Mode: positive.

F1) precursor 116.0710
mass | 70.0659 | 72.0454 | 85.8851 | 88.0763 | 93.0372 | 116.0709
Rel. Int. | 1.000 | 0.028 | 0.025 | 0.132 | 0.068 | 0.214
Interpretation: Tentatively Proline, O=C(O)C1CCCN1 (C5H9NO2, [M+H]+). Elutes at 8.4 min.
Candidates for C5H9NO2 [M+H]+, with the chance of each: Proline, O=C(O)C1CCCN1 (0.64) | not listed (0.36)
Annotated peaks: 70.0659 C4H8N+ (loss of CH2O2) | 88.0763 C4H10NO+ (loss of CO) | 116.0709 precursor

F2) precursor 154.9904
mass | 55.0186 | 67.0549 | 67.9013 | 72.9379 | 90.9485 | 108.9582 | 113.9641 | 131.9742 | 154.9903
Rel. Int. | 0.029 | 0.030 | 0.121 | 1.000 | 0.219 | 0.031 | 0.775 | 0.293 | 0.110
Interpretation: Reads as inorganic or metal-containing ion. Elutes at 8.4 min.

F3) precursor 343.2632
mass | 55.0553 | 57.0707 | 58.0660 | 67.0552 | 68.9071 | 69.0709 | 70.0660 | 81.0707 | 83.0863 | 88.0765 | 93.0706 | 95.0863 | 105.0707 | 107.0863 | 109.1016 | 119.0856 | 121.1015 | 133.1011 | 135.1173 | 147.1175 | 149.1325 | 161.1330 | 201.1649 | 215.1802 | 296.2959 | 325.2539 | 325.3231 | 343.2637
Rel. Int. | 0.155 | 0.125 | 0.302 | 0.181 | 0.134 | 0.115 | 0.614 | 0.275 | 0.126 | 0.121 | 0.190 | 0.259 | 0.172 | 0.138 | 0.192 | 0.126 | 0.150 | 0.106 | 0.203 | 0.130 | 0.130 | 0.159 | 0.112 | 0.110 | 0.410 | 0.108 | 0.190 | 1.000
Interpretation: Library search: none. No formula scored well. Mass differences fit H2O to 325.2539. Elutes at 8.4 min.

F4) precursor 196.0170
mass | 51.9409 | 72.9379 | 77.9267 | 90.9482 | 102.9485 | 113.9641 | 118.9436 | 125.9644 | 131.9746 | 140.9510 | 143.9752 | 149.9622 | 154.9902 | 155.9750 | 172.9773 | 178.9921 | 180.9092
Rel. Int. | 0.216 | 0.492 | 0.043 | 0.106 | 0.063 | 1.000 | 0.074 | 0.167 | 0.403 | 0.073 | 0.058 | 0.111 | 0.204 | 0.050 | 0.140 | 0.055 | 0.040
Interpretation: Reads as inorganic or metal-containing ion. Elutes at 8.4 min.

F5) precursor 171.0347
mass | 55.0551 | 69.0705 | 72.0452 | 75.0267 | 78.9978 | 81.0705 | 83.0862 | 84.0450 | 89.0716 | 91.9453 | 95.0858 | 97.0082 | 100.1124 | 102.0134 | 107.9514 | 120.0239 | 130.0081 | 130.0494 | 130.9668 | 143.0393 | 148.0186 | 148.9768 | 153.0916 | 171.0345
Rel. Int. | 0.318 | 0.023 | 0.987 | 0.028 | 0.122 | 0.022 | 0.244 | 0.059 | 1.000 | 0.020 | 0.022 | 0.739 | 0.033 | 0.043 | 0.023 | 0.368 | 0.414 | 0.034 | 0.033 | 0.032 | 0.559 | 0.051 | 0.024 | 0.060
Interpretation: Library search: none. No formula scored well. Elutes at 8.4 min.

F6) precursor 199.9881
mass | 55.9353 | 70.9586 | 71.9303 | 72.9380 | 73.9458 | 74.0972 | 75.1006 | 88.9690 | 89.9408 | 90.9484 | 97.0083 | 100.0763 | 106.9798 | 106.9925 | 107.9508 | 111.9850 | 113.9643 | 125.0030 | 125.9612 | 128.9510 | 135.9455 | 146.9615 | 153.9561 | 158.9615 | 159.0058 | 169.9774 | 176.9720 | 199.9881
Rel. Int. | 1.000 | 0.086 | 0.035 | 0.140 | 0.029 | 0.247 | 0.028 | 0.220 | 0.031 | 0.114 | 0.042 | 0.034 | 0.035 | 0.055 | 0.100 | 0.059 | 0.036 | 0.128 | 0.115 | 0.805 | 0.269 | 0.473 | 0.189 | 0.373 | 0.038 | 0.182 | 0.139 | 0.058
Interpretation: Reads as inorganic or metal-containing ion. Elutes at 8.4 min.

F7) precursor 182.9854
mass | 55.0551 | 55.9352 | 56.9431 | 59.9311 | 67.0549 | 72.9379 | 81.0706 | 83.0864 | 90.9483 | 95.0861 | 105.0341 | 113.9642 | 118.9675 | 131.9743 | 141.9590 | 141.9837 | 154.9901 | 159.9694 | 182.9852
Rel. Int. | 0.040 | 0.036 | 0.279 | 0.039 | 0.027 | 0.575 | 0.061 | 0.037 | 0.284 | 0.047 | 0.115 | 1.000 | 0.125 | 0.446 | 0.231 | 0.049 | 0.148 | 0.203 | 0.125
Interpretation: Reads as inorganic or metal-containing ion. A better scan would help confirm this. Elutes at 8.4 min.

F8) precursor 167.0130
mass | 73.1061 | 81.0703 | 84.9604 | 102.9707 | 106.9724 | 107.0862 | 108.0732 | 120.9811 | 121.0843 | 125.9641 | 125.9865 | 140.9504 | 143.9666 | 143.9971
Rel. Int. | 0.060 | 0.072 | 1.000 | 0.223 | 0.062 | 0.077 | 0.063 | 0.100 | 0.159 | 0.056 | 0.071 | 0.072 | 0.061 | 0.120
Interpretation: Reads as inorganic or metal-containing ion. Elutes at 8.4 min.

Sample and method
Organism: Mus musculus
Acquired on: Q Exactive
Preparation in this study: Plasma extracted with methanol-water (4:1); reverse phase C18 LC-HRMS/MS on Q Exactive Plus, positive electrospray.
Run details: method: C18 positive, Q Exactive Plus; strain: C57Bl/6j; extract: methanol-water (4:1); health: healthy; treatment: control diet; material: blood plasma
Dataset: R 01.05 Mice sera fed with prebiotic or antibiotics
